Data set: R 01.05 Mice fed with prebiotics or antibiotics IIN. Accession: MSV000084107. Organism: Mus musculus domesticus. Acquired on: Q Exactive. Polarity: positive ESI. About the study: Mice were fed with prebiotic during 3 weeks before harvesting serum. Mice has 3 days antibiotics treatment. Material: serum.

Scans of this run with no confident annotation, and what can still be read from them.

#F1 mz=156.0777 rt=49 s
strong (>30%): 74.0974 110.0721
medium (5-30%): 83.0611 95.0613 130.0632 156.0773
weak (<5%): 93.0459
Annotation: [M+H]+ of C6H9N3O2, probably histidine, NC(Cc1c[nH]cn1)C(=O)O.
Assigned peaks: 156.0773: C6H10N3O2+ precursor; 110.0721: C5H8N3+ histidine immonium; 95.0613: C5H7N2+ (loss of CH3NO2); 93.0459: C5H5N2+ (loss of CH5NO2); 83.0611: C4H7N2+ (loss of C2H3NO2)
Possible structures for C6H9N3O2 [M+H]+ (probability): histidine, NC(Cc1c[nH]cn1)C(=O)O, p=0.89; something else, p=0.11

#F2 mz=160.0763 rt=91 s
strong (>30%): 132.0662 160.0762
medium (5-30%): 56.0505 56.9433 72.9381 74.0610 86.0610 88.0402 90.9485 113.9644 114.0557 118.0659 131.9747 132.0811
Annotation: Best ion formula, uncertain: C10H10NO+. This scan alone may not settle the call.

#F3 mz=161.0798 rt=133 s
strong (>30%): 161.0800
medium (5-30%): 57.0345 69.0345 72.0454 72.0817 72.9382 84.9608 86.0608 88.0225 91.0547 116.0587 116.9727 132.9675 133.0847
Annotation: Precursor loses CO to 133.0847, CH3NO to 116.0587. Small ions: 86.0608 C4H8NO+. No formula scored well. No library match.

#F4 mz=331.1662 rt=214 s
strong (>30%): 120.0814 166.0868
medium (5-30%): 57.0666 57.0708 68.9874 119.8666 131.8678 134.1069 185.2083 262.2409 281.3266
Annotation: Possibly a dimer of the ion at 166.0868. Small ions: 120.0814 C8H10N+, 57.0708 C4H9+. Tentative formulas, best first: C18H23N2O4+ 0.49. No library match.

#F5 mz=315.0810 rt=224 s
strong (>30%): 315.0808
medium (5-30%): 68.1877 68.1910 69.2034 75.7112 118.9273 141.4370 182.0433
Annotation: Ion formula C10H16N2NaO8+; adduct and structure open. This ion alone may not settle the call.

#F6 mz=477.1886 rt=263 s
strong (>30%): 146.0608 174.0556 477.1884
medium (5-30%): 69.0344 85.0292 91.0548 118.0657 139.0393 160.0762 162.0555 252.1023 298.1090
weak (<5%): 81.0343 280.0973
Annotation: Tentative formulas, best first: C23H29N2O9+ 0.76; C24H33N2O4S2+ 0.20. The first would be C23H28N2O9 as [M+H]+. If C23H29N2O9+: fragment formulas: 298.1090 C17H16NO4+, 174.0556 C10H8NO2+, 162.0555 C9H8NO2+, 160.0762 C10H10NO+, 146.0608 C9H8NO+, 139.0393 C7H7O3+, 118.0657 C8H8N+, 91.0548 C7H7+, 85.0292 C4H5O2+, 81.0343 C5H5O+, 69.0344 C4H5O+. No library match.

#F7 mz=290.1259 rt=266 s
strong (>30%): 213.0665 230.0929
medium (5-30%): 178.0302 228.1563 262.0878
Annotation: Ion C13H16N5O3+, likely [M+H]+ of C13H15N5O3; structure open.

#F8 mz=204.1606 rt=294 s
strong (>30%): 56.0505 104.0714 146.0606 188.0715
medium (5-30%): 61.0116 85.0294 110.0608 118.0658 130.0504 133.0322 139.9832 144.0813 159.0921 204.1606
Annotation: Small ions: 104.0714 C4H10NO2+, 56.0505 C3H6N+. No formula scored well. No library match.

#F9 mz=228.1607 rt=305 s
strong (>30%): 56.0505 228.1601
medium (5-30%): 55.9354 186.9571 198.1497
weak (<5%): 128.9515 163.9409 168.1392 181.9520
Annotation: Best ion formula, uncertain: C12H22NO3+. This ion alone may not settle the call.
Assigned peaks: 228.1601: C12H22NO3+ precursor; 198.1497: C11H20NO2+ (loss of CH2O); 56.0505: C3H6N+

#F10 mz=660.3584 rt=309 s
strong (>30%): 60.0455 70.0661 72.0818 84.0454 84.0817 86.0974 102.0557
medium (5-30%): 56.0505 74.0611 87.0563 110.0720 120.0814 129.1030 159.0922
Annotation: Small ions: 159.0922 C10H11N2+, 120.0814 C8H10N+, 110.0720 C5H8N3+, 102.0557 C4H8NO2+, 87.0563 C3H7N2O+, 86.0974 C5H12N+, 84.0817 C5H10N+, 84.0454 C4H6NO+, 74.0611 C3H8NO+, 72.0818 C4H10N+, 70.0661 C4H8N+, 60.0455 C2H6NO+, 56.0505 C3H6N+. No formula scored well. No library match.

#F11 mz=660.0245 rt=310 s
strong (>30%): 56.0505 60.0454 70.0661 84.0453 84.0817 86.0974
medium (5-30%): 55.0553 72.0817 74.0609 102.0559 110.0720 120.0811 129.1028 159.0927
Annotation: Small ions: 159.0927 C10H11N2+, 120.0811 C8H10N+, 110.0720 C5H8N3+, 102.0559 C4H8NO2+, 86.0974 C5H12N+, 84.0817 C5H10N+, 84.0453 C4H6NO+, 74.0609 C3H8NO+, 72.0817 C4H10N+, 70.0661 C4H8N+, 60.0454 C2H6NO+, 56.0505 C3H6N+, 55.0553 C4H7+. No formula scored well. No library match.

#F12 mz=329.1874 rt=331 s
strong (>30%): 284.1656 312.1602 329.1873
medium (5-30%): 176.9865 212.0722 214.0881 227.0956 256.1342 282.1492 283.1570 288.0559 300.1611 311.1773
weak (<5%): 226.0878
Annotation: Ion C19H25N2O3+, likely [M+H]+ of C19H24N2O3; structure open.
Assigned peaks: 329.1873: C19H25N2O3+ precursor; 311.1773: C19H23N2O2+ (loss of H2O); 300.1611: C18H22NO3+ (loss of CH3N); 284.1656: C18H22NO2+ (loss of CH3NO); 256.1342: C16H18NO2+ (loss of C3H7NO); 227.0956: C14H13NO2+•; 226.0878: C14H12NO2+; 214.0881: C13H12NO2+; 212.0722: C13H10NO2+

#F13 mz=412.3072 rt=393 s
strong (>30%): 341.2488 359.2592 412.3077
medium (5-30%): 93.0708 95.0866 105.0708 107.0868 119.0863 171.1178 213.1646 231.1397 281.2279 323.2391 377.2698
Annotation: Tentatively Norcholic acid, CC(CC(=O)O)C1CCC2C3C(O)CC4CC(O)CCC4(C)C3CC(O)C12C (C23H38O5, [M+NH4]+). Class: Steroids and steroid derivatives.
Assigned peaks: 412.3077: C23H42NO5+ precursor; 377.2698: C23H37O4+ (loss of H2O + NH3); 359.2592: C23H35O3+ (loss of 2 H2O + NH3); 341.2488: C23H33O2+ (loss of H9NO3); 323.2391: C23H31O+ (loss of H11NO4); 281.2279: C21H29+; 213.1646: C16H21+; 171.1178: C13H15+; 119.0863: C9H11+; 107.0868: C8H11+; 105.0708: C8H9+; 95.0866: C7H11+; 93.0708: C7H9+
Possible structures for C23H38O5 [M+NH4]+ (probability): Norcholic acid, CC(CC(=O)O)C1CCC2C3C(O)CC4CC(O)CCC4(C)C3CC(O)C12C, p=0.52; CC(CCC(=O)O)C1CCC2C1C(O)CC1C2C(O)CC2CC(O)CCC21C, p=0.08; CC(CCC(=O)O)C1CCC2C3C(O)CC4CC(O)CCC4C3CC(O)C12C, p=0.05; Noravicholic acid, CC(CC(=O)O)C1C(O)CC2C3C(O)CC4CC(O)CCC4(C)C3CCC21C, p=0.04; CC(CCC(=O)O)C1C(O)CC2C1CCC1C2C(O)CC2CC(O)CCC21C, p=0.04; something else, p=0.27

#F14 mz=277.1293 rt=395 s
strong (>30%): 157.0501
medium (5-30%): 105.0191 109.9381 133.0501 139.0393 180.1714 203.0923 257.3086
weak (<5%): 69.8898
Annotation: [M+H]+ of C12H20O7, probably Triethyl citrate, CCOC(=O)CC(O)(CC(=O)OCC)C(=O)OCC. Class: Carboxylic acids and derivatives.
Assigned peaks: 203.0923: C9H15O5+ (loss of C3H6O2); 157.0501: C7H9O4+; 139.0393: C7H7O3+; 133.0501: C5H9O4+; 105.0191: C3H5O4+
Possible structures for C12H20O7 [M+H]+ (probability): Triethyl citrate, CCOC(=O)CC(O)(CC(=O)OCC)C(=O)OCC, p=0.90; something else, p=0.10

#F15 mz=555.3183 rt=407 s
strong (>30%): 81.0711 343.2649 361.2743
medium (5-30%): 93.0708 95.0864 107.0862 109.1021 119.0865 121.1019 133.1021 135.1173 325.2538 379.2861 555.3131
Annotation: [M+H]+ of C29H46O10; probably CC(CC(=O)O)C1CCC2C3C(O)CC4CC(OC5OC(C(=O)O)C(O)C(O)C5O)CCC4(C)C3CCC12C or a near isomer.
Assigned peaks: 379.2861: C23H39O4+; 343.2649: C23H35O2+; 325.2538: C23H33O+; 135.1173: C10H15+; 133.1021: C10H13+; 121.1019: C9H13+; 119.0865: C9H11+; 109.1021: C8H13+; 107.0862: C8H11+; 95.0864: C7H11+; 93.0708: C7H9+; 81.0711: C6H9+
Possible structures for C29H46O10 [M+H]+ (probability): CC(CC(=O)O)C1CCC2C3C(O)CC4CC(OC5OC(C(=O)O)C(O)C(O)C5O)CCC4(C)C3CCC12C, p=0.24; CC(CC(=O)OC1OC(C(=O)O)C(O)C(O)C1O)C1CCC2C3C(O)CC4CC(O)CCC4(C)C3CCC12C, p=0.04; CC(CC(=O)O)C1CCC2C3CCC4CC(OC5OC(C(=O)O)C(O)C(O)C5O)CCC4(C)C3CC(O)C12C (in silico), p=0.03; something else, p=0.69

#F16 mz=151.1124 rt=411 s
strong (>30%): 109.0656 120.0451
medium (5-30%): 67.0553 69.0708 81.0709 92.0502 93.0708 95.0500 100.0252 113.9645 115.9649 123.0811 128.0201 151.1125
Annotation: Ion formula C10H15O+; adduct and structure open. Much of the strong signal is not assigned to this ion.

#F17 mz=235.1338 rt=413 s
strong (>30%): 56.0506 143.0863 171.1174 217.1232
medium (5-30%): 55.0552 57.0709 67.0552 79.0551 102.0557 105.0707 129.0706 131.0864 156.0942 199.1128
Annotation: Best ion formula, uncertain: C14H19O3+. This spectrum alone may not be enough to confirm it.
Assigned peaks: 217.1232: C14H17O2+ (loss of H2O); 199.1128: C14H15O+ (loss of 2 H2O); 171.1174: C13H15+ (loss of CH2O2 + H2O); 156.0942: C12H12+•; 143.0863: C11H11+ (loss of C3H8O3); 131.0864: C10H11+; 129.0706: C10H9+; 105.0707: C8H9+; 79.0551: C6H7+; 67.0552: C5H7+; 57.0709: C4H9+; 55.0552: C4H7+

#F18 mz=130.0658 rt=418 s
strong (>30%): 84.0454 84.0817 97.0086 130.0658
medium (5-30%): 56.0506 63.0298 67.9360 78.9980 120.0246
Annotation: Best ion formula, uncertain: C9H8N+. Much of the strong signal is not assigned to this ion.

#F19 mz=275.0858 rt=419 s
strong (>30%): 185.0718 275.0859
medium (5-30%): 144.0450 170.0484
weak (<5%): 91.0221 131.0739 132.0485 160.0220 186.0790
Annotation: Tentative formulas, best first: C14H15N2O2S+ 0.88. If C14H15N2O2S+: peaks explained: 185.0718 C11H9N2O+, 160.0220 C9H6NS+, 144.0450 C9H6NO+, 132.0485 C5H10NOS+. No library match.

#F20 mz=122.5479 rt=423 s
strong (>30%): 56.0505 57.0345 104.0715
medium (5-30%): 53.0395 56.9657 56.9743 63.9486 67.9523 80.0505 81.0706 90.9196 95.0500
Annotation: No formula scored well. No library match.

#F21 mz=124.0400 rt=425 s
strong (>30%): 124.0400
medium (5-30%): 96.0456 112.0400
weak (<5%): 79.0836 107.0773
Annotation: Ion C6H6NO2+, likely [M+H]+ of C6H5NO2; structure open.
Assigned peaks: 124.0400: C6H6NO2+ precursor; 96.0456: C5H6NO+ (loss of CO)

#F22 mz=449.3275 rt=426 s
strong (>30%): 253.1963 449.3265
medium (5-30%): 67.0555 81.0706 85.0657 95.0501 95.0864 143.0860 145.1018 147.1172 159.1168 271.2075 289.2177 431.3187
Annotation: Precursor loses H2O to 431.3187. Small ions: 145.1018 C11H13+, 143.0860 C11H11+, 95.0864 C7H11+, 95.0501 C6H7O+, 85.0657 C5H9O+, 81.0706 C6H9+, 67.0555 C5H7+. No formula scored well. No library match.

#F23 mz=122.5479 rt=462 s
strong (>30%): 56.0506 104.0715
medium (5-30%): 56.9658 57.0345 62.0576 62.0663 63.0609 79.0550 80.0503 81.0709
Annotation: No formula scored well. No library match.

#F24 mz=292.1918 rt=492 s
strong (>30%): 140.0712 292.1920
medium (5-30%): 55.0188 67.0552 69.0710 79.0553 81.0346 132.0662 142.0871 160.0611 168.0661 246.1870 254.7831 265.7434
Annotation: Best ion formula, uncertain: C17H26NO3+.
Assigned peaks: 292.1920: C17H26NO3+ precursor; 246.1870: C16H24NO+ (loss of CH2O2); 168.0661: C8H10NO3+; 142.0871: C7H12NO2+; 140.0712: C7H10NO2+; 132.0662: C5H10NO3+; 81.0346: C5H5O+; 79.0553: C6H7+; 69.0710: C5H9+; 67.0552: C5H7+; 55.0188: C3H3O+
Possible structures for C17H25NO3 [M+H]+ (probability): CC(C)=CCCC(C)=CCCC1=CC(=O)N(CC(=O)O)C1, p=0.06; CC(C)=CCCC(C)=CCCC1=CCN(CC(=O)O)C1=O, p=0.05; something else, p=0.89

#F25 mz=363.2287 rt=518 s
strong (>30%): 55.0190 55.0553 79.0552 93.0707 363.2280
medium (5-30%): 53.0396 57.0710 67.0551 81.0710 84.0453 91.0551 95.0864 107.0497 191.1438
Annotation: Tentative formulas, best first: C20H31N2O4+ 0.79. The first would be C20H30N2O4 as [M+H]+. If C20H31N2O4+: peaks explained: 191.1438 C13H19O+, 107.0497 C7H7O+, 95.0864 C7H11+, 93.0707 C7H9+, 91.0551 C7H7+, 84.0453 C4H6NO+, 81.0710 C6H9+, 79.0552 C6H7+, 67.0551 C5H7+, 57.0710 C4H9+, 55.0553 C4H7+, 55.0190 C3H3O+, 53.0396 C4H5+. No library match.

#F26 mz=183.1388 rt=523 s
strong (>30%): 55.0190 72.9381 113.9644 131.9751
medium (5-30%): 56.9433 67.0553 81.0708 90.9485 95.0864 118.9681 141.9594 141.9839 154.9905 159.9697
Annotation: Ion C11H19O2+, likely [M+H]+ of C11H18O2; structure open. Much of the strong signal is not assigned to this ion.

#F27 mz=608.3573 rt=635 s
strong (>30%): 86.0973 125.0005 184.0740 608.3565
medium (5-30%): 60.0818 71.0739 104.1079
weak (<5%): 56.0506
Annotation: Tentative formulas, best first: C29H55NO10P+ 0.60; C34H51NNaO7+ 0.18. The first would be C29H54NO10P as [M+H]+. If C29H55NO10P+: peaks explained: 184.0740 C5H15NO4P+, 125.0005 C2H6O4P+, 104.1079 C5H14NO+, 86.0973 C5H12N+, 60.0818 C3H10N+, 56.0506 C3H6N+. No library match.

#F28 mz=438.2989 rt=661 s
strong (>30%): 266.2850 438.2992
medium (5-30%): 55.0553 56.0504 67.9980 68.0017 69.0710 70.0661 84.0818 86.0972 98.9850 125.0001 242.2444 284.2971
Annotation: Ion C21H45NO6P+, likely [M+H]+ of C21H44NO6P; structure open. Class: Glycerophospholipids.
Assigned peaks: 438.2992: C21H45NO6P+ precursor; 284.2971: C18H38NO+; 125.0001: C2H6O4P+; 98.9850: H4O4P+; 86.0972: C5H12N+; 84.0818: C5H10N+; 70.0661: C4H8N+; 69.0710: C5H9+; 56.0504: C3H6N+; 55.0553: C4H7+

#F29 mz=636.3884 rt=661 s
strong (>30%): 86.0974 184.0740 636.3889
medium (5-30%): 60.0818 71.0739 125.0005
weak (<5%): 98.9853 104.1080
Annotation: Best ion formula, uncertain: C31H59NO10P+.
Assigned peaks: 636.3889: C31H59NO10P+ precursor; 184.0740: C5H15NO4P+; 125.0005: C2H6O4P+; 104.1080: C5H14NO+; 98.9853: H4O4P+; 86.0974: C5H12N+; 60.0818: C3H10N+
